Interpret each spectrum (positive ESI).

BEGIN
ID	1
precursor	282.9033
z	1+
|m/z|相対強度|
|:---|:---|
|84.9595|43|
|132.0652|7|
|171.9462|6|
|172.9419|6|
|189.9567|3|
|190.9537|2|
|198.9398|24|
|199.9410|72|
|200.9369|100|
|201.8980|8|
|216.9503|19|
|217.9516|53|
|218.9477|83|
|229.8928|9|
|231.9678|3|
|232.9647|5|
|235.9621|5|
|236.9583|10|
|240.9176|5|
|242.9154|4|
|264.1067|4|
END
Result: Reads as inorganic or metal-containing ion. Confidence 0.80. Elutes at 1.0 min.

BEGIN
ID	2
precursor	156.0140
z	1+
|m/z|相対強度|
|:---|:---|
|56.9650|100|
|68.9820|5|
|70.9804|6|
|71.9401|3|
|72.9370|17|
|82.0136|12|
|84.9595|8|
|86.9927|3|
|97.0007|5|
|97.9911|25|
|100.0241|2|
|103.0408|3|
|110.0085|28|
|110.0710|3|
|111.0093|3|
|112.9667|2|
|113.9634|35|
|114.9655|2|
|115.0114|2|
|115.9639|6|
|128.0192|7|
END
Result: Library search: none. No confident formula. Mass differences fit CH2O2 to 110.0085, C2H2O3 to 82.0136. Elutes at 1.0 min.

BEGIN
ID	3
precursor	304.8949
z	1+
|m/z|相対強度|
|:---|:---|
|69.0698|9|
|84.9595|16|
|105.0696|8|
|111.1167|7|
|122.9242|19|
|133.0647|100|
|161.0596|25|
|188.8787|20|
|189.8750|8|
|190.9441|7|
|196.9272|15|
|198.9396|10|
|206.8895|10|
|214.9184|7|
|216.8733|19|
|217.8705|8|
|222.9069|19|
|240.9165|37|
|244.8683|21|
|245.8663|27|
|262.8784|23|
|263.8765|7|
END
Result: Reads as inorganic or metal-containing ion. Confidence 0.65. Elutes at 1.0 min.

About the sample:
The study covers: Bacteria, Fungi
MS platform: Q Exactive Plus
Preparation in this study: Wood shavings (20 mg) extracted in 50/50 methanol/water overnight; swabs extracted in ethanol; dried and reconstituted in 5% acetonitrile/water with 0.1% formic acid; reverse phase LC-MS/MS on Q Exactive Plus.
Run details: method: reverse phase LC-MS/MS, Q Exactive Plus; material: wood shavings extract
Dataset: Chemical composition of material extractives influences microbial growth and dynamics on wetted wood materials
